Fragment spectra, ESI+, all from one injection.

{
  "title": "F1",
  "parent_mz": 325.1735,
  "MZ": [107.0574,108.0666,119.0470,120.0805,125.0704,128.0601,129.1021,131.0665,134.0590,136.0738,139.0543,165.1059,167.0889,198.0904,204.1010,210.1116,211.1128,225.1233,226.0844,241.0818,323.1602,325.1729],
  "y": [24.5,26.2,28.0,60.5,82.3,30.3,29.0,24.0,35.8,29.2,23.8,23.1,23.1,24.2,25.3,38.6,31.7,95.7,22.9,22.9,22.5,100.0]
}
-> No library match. Formula: undetermined. Low-mass fragments fit 120.0805 C8H10N+, 108.0666 C3H10NO3+. Often a marker: 120.0805 (phenylalanine immonium); isomers are possible. RT 1.5 min.

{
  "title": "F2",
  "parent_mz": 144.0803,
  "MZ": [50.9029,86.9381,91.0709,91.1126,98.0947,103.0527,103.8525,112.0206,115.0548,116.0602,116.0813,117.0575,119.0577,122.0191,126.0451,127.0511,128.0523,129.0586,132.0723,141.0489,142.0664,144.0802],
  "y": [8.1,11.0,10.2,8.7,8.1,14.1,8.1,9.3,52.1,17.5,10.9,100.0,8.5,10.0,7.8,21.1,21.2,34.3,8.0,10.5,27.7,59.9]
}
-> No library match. Formula: undetermined. Low-mass fragments fit 142.0664 C10H8N+, 115.0548 C9H7+. RT 1.5 min.

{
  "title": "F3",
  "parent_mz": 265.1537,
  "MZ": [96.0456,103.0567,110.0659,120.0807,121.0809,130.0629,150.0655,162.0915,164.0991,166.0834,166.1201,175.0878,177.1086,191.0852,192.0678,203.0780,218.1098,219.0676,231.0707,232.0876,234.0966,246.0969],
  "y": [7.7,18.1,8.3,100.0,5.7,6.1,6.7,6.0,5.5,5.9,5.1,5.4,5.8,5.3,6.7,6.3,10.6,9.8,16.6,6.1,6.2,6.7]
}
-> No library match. Formula: undetermined. Low-mass fragments fit 120.0807 C8H10N+, 96.0456 C5H6NO+. Often a marker: 120.0807 (phenylalanine immonium); isomers are possible. RT 1.5 min.

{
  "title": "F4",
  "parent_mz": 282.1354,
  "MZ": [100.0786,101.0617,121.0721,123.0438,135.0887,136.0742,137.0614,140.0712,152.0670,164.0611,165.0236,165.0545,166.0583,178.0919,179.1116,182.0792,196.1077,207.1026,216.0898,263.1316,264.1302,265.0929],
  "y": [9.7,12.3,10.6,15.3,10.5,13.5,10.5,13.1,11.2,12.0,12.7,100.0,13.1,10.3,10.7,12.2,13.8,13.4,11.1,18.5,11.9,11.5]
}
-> Tentative composition C14H20NO5+. A better scan would help confirm this. RT 1.5 min.

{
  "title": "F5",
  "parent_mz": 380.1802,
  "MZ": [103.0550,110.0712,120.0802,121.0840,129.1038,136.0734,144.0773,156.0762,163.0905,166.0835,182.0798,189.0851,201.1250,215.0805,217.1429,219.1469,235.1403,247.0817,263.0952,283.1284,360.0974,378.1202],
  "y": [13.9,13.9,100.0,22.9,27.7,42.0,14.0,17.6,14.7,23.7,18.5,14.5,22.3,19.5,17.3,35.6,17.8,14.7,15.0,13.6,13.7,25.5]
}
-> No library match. Formula: undetermined. Low-mass fragments fit 129.1038 C6H13N2O+, 110.0712 C5H8N3+, 103.0550 C8H7+. RT 1.5 min.

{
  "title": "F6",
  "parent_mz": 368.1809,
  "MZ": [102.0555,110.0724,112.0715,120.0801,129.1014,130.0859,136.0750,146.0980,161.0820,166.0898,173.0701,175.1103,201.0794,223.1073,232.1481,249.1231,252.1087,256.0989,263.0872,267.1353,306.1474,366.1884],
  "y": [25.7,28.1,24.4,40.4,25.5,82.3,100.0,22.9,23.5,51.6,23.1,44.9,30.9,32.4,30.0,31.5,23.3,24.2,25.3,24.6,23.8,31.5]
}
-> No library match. Formula: undetermined. Low-mass fragments fit 146.0980 C10H12N+, 102.0555 C4H8NO2+. RT 1.7 min.

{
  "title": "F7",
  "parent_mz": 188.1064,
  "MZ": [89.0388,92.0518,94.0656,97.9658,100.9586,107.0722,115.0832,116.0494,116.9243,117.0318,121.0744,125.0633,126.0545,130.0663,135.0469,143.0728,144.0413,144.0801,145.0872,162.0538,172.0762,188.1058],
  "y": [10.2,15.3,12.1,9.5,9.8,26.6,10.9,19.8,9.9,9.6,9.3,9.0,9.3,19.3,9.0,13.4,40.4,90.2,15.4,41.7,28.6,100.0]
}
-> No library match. Formula: undetermined. Low-mass fragments fit 145.0872 C7H13O3+, 130.0663 C9H8N+, 116.0494 C8H6N+, 94.0656 C6H8N+, 89.0388 C7H5+. Often a marker: 130.0663 (indole methylene); isomers are possible. RT 1.7 min.

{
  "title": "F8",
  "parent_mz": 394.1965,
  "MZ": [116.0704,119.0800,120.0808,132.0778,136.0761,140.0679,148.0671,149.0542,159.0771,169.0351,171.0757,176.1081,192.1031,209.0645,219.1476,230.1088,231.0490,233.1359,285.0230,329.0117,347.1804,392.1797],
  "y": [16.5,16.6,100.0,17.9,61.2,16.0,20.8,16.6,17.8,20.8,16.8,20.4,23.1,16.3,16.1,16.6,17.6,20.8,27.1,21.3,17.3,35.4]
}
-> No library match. Formula: undetermined. Low-mass fragments fit 159.0771 C6H11N2O3+, 120.0808 C8H10N+, 116.0704 C5H10NO2+. Often a marker: 120.0808 (phenylalanine immonium); isomers are possible. RT 1.8 min.

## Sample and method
Species: Homo sapiens
Instrument: maXis
Study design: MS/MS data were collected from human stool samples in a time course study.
Material: stool
Method: maXis instrument, MS/MS
Study: Human Stool Study from Human Stool
